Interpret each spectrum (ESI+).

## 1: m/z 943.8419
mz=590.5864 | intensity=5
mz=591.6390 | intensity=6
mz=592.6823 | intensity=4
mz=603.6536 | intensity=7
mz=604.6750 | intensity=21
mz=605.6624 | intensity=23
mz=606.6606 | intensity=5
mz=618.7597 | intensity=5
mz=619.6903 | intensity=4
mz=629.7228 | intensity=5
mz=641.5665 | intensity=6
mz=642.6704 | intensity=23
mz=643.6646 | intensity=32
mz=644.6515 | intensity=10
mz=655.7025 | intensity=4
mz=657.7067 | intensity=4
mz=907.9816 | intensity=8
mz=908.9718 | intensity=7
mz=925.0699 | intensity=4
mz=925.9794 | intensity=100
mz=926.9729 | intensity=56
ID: Tentative composition C59H111N2O6+. Another ion of the same compound would help confirm this. Much of the strong signal is not assigned to this ion. RT = 28.2 min

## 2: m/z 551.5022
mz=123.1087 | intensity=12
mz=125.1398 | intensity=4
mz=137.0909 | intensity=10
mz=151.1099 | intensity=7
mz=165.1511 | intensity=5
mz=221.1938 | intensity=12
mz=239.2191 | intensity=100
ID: Composition C35H67O4+; not identified further. A better scan would help confirm this. RT = 28.3 min

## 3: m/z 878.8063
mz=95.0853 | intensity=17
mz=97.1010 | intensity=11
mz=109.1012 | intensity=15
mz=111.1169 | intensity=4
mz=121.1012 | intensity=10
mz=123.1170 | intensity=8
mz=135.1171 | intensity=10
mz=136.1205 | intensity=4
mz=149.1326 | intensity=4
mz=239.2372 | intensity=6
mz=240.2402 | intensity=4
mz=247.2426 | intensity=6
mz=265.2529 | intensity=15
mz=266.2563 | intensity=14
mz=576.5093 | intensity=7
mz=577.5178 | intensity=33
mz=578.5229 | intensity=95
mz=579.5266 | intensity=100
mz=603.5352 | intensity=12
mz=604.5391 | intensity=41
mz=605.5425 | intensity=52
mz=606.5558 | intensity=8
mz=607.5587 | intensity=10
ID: Tentative composition C55H106NO6+. What was isolated is the M+2 isotope of that ion. RT = 28.3 min

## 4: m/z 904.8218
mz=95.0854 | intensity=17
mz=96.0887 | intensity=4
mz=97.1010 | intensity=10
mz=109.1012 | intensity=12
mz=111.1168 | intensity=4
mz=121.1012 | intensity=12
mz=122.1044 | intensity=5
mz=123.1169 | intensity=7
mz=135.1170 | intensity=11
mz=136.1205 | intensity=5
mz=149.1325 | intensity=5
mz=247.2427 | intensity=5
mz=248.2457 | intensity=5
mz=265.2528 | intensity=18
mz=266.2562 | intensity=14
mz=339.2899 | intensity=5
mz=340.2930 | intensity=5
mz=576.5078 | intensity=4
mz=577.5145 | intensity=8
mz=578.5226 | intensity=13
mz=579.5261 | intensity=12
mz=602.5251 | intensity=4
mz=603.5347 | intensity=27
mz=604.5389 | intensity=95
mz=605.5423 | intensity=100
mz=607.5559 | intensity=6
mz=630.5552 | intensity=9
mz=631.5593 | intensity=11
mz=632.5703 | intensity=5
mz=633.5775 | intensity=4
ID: Composition C57H108NO6+; not identified further. What was isolated is the M+2 isotope of that ion. RT = 28.3 min

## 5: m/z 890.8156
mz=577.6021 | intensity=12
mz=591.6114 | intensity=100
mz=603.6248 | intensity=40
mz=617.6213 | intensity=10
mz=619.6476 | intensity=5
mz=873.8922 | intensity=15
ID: Tentative composition C56H108NO6+. A better scan would help confirm this. RT = 28.4 min

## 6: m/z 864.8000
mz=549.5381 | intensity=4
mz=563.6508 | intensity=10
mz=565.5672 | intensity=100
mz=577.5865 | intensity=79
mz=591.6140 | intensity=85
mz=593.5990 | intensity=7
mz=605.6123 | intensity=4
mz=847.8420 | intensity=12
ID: Composition C54H106NO6+; not identified further. A better scan would help confirm this. RT = 28.4 min

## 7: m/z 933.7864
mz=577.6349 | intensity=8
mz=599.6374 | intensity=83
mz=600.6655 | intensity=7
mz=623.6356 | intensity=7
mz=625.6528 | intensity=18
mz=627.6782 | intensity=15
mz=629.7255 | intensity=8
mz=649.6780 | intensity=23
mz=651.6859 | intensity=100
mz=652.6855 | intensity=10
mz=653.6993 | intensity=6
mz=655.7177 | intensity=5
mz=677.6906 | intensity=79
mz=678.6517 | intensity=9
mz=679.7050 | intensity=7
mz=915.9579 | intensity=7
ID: Tentative composition C59H106NaO6+. A better scan would help confirm this. RT = 28.5 min

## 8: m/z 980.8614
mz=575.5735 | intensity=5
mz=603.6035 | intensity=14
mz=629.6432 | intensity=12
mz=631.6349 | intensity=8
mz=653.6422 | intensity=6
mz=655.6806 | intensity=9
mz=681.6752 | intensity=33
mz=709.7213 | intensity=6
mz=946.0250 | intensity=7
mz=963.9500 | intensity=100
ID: Tentative composition C63H114NO6+. A better scan would help confirm this. Much of the strong signal is not assigned to this ion. RT = 28.5 min

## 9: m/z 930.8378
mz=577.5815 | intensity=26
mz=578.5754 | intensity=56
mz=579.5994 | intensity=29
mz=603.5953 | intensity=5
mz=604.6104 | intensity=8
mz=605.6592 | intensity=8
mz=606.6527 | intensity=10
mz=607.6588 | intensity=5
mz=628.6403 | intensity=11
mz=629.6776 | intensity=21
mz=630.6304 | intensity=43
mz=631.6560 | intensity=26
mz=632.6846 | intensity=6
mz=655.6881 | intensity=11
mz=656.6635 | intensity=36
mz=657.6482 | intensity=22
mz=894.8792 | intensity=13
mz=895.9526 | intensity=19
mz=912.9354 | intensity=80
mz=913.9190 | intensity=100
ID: Tentative composition C59H110NO6+. What was isolated is the M+2 isotope of that ion. RT = 28.5 min

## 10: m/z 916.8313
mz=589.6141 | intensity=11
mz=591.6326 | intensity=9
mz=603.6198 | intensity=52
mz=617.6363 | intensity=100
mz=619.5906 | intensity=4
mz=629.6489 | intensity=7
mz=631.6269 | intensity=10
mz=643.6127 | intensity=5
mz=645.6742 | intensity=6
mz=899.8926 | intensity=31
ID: Tentative composition C58H110NO6+. RT = 28.5 min

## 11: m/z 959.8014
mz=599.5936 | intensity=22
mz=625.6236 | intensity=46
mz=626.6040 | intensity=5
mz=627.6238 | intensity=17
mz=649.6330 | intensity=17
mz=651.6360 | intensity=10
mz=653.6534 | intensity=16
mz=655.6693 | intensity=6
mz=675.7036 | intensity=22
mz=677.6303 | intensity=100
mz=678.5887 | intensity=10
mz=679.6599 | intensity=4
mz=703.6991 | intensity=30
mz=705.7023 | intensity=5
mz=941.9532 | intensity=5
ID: Composition C61H108NaO6+; not identified further. Another ion of the same compound would help confirm this. RT = 28.6 min

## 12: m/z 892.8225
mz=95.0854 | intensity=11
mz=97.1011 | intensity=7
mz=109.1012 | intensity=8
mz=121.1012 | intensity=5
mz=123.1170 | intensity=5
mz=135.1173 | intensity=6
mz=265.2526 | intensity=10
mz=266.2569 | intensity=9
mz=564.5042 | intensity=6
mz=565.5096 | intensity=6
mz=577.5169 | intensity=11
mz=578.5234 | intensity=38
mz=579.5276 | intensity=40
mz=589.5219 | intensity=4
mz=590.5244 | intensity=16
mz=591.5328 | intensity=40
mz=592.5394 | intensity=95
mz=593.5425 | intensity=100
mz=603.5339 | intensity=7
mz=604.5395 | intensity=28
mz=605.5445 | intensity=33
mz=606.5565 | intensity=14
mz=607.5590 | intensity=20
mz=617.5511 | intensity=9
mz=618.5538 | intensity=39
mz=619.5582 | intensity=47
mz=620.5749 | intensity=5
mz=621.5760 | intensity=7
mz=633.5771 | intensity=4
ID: Tentative composition C56H108NO6+. What was isolated is the M+2 isotope of that ion. RT = 28.6 min

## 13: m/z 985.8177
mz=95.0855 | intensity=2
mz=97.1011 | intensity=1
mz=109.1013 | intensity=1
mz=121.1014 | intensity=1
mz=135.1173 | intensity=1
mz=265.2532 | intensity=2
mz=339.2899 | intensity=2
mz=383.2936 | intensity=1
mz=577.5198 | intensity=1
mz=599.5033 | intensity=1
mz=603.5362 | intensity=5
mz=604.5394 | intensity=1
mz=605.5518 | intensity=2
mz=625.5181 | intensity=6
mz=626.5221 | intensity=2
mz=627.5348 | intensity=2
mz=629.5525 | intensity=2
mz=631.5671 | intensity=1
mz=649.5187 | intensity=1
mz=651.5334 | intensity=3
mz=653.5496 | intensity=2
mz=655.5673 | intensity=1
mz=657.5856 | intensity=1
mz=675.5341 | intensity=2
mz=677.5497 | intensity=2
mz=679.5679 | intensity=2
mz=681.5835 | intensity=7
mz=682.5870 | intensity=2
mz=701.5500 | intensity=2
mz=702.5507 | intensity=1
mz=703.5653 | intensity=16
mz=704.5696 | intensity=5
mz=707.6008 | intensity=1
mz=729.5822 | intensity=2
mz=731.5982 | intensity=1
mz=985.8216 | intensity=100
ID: Likely formula C63H110O6 ([M+Na]+, ion C63H110NaO6+). Likely class: Glycerolipids. Estimated probability 0.86. RT = 28.6 min.
Assigned peaks: m/z 985.8216 C63H110NaO6+ (precursor) | m/z 729.5822 C47H78NaO4+ | m/z 707.6008 C47H79O4+ | m/z 701.5500 C45H74NaO4+ | m/z 681.5835 C45H77O4+ | m/z 679.5679 C45H75O4+ | m/z 655.5673 C43H75O4+ | m/z 631.5671 C41H75O4+ | m/z 629.5525 C41H73O4+ | m/z 605.5518 C39H73O4+ | m/z 603.5362 C39H71O4+ | m/z 577.5198 C37H69O4+ | m/z 339.2899 C21H39O3+ | m/z 265.2532 C18H33O+ | m/z 135.1173 C10H15+ | m/z 121.1014 C9H13+ | m/z 109.1013 C8H13+ | m/z 97.1011 C7H13+ | m/z 95.0855 C7H11+

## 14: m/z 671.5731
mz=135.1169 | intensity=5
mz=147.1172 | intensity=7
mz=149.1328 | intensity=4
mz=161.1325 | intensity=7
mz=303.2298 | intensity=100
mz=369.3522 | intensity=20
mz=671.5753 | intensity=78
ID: A weak lead: CE 18:2, C45H76O2, [M+Na]+. Estimated probability 0.58. RT = 28.7 min.
Assigned peaks: m/z 671.5753 C45H76NaO2+ (precursor) | m/z 369.3522 C27H45+ | m/z 303.2298 C18H32NaO2+ | m/z 161.1325 C12H17+ | m/z 149.1328 C11H17+ | m/z 147.1172 C11H15+ | m/z 135.1169 C10H15+

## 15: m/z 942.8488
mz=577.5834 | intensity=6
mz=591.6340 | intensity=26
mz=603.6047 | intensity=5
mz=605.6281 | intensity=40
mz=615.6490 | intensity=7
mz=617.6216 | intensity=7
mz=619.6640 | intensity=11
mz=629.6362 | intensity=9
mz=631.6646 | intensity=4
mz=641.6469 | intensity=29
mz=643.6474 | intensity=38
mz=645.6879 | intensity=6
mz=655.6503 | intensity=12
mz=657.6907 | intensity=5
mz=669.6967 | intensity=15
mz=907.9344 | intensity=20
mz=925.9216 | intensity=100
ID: Tentative composition C60H112NO6+. RT = 28.8 min

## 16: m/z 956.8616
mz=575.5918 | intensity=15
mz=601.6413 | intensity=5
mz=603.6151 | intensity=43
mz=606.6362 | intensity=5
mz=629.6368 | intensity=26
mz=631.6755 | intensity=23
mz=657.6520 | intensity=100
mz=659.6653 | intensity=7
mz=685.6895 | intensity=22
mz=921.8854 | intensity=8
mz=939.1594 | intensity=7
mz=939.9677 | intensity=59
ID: Tentative composition C61H114NO6+. A better scan would help confirm this. RT = 28.8 min

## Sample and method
Source: Homo sapiens
Acquired on: LTQ Orbitrap Velos
Extract: chloroform/methanol lipid phase (MPLEx)
Treatment: mock infection (no virus)
Material: hepatocarcinoma cell line cells
Time: 24 h
Method: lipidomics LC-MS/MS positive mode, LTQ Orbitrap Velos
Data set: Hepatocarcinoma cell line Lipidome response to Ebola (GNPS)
